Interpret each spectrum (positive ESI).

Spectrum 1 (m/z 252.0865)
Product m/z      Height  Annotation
    93.0687        0.05     C7H9+
   103.0548        0.14     C8H7+
   110.0679        0.08
   118.0658        0.07    C8H8N+
   120.0806        1.00   C8H10N+
   121.0858        0.08
   128.0489        0.10    C9H6N+
   146.0592        0.41   C9H8NO+
   166.0830        0.05
   188.0707        0.08 C11H10NO2+ (CH2O2 + H2O lost)
   206.0804        0.05 C11H12NO3+ (CH2O2 lost)
   220.1748        0.06
   238.1789        0.10
Call: [M+H]+ of C12H13NO5; best candidate, uncertain: n-carboxyacetyl-d-phenylalanine, O=C(O)CC(=O)NC(Cc1ccccc1)C(=O)O. RT = 3.2 min.
Candidates for C12H13NO5 [M+H]+, with the chance of each: n-carboxyacetyl-d-phenylalanine, O=C(O)CC(=O)NC(Cc1ccccc1)C(=O)O, p=0.51; other, p=0.49

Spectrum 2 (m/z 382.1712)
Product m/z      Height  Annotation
    90.0549        0.23  C3H8NO2+
    98.0232        0.06  C4H4NO2+
   103.0743        0.04  C5H11O2+
   116.0333        0.09  C4H6NO3+
   124.0762        0.10  C7H10NO+
   142.0839        0.06
   184.0969        0.29 C9H14NO3+
   202.1059        0.45 C9H16NO4+
   203.1094        0.05
   220.1178        1.00 C9H18NO5+
   221.1221        0.07
   252.0736        0.07
Call: [M+H]+ of C15H27NO10; a weak lead is CC(C)(COC1OC(CO)C(O)C(O)C1O)C(O)C(=O)NCCC(=O)O or something close to it. Class: Fatty Acyls. RT = 0.8 min.
Candidates for C15H27NO10 [M+H]+, with the chance of each: CC(C)(COC1OC(CO)C(O)C(O)C1O)C(O)C(=O)NCCC(=O)O, p=0.24; other, p=0.76

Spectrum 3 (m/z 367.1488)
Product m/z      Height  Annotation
   118.0645        0.11    C8H8N+
   130.0643        0.24    C9H8N+
   132.0808        0.15   C9H10N+
   144.0802        0.26  C10H10N+
   146.0590        0.56   C9H8NO+
   147.0589        0.06
   156.0795        0.21  C11H10N+
   168.0799        0.07  C12H10N+
   170.0584        0.11
   172.0593        0.11 C7H10NO4+
   183.0926        0.10
   188.0699        1.00 C11H10NO2+
   189.0727        0.09
   203.0524        0.21
   218.0663        0.21 C8H12NO6+
   220.1699        0.14 C14H22NO+
   229.0953        0.26 C13H13N2O2+
   230.0987        0.06
   237.1924        0.10
   238.1791        0.20
   255.2056        0.09
   256.1887        0.13
   258.1120        0.11 C15H16NO3+
   276.1279        0.10
   281.2220        0.06
   332.1080        0.23
   349.1416        0.08
   353.2081        0.14
Call: [M+H]+ of C17H22N2O7; best candidate, uncertain: 1-beta-D-Glucopyranosyl-L-tryptophan, NC(Cc1cn(C2OC(CO)C(O)C(O)C2O)c2ccccc12)C(=O)O. Class: Nucleoside and nucleotide analogues. RT = 0.9 min.
Candidates for C17H22N2O7 [M+H]+, with the chance of each: 1-beta-D-Glucopyranosyl-L-tryptophan, NC(Cc1cn(C2OC(CO)C(O)C(O)C2O)c2ccccc12)C(=O)O, p=0.68; Tryptophan 2-C-mannoside, NC(Cc1c(C2OC(CO)C(O)C(O)C2O)[nH]c2ccccc12)C(=O)O, p=0.09; other, p=0.23

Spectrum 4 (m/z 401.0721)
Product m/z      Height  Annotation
   165.0181        0.20   C8H5O4+
   179.0338        1.00   C9H7O4+
   180.0368        0.12
   183.0281        0.34   C8H7O5+
   207.0282        0.45  C10H7O5+
   208.0317        0.07
   225.0392        0.32  C10H9O6+
   277.0333        0.05  C13H9O7+
Call: Ion formula probably C16H17O12+. RT = 0.4 min

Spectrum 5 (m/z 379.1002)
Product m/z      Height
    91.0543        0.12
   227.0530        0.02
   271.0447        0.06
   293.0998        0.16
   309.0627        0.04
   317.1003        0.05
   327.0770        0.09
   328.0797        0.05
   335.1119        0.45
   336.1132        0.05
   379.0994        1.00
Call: The ion is C16H20NaO9+. A better scan would help confirm this. RT = 3.6 min

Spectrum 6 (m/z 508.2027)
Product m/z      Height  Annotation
   120.0808        0.92   C8H10N+
   121.0846        0.10
   131.0497        0.06    C9H7O+
   149.0609        0.07
   166.0858        1.00 C9H12NO2+
   167.0900        0.13
Call: Ion formula probably C21H34NO13+. Another ion of the same compound would help confirm this. RT = 0.6 min

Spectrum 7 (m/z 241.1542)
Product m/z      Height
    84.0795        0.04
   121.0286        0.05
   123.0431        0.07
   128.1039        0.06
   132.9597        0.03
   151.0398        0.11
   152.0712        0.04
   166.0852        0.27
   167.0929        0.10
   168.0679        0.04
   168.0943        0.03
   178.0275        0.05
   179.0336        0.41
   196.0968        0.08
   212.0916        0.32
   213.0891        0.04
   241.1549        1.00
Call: The ion is C12H21N2O3+. A better scan would help confirm this. RT = 0.4 min

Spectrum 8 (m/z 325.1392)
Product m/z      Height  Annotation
   147.0914        0.10  C9H11N2+
   173.0707        0.12 C10H9N2O+
   175.0863        0.12 C10H11N2O+
   191.0813        1.00 C10H11N2O2+ (*n1c(=O)c(=O)[nH]c2cc(C)c(C)cc21)
   192.0839        0.10
   307.1282        0.07 C15H19N2O5+ (H2O lost)
Call: Likely Quinoxalinedione + 2Methyl +, Cc1cc2[nH]c(=O)c(=O)n(CC(O)C(O)C(O)CO)c2cc1C (C15H20N2O6, [M+H]+). Class: Diazanaphthalenes. RT = 3.2 min.
Candidates for C15H20N2O6 [M+H]+, with the chance of each: Quinoxalinedione + 2Methyl +, Cc1cc2[nH]c(=O)c(=O)n(CC(O)C(O)C(O)CO)c2cc1C, p=0.79; Cc1cc2[nH]c(=O)c(=O)[nH]c2c(CC(O)C(O)C(O)CO)c1C, p=0.05; other, p=0.16

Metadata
Source given for the study: food metagenome
MS platform: maXis
Extract: ethanol-water (19:1)
Material: Papaya_raw
Setting: solid material, frozen
Food category: food_source_plant
Method: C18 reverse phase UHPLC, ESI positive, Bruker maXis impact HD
Data set: GFOP - Food - Beverage - Data set 1
Accession: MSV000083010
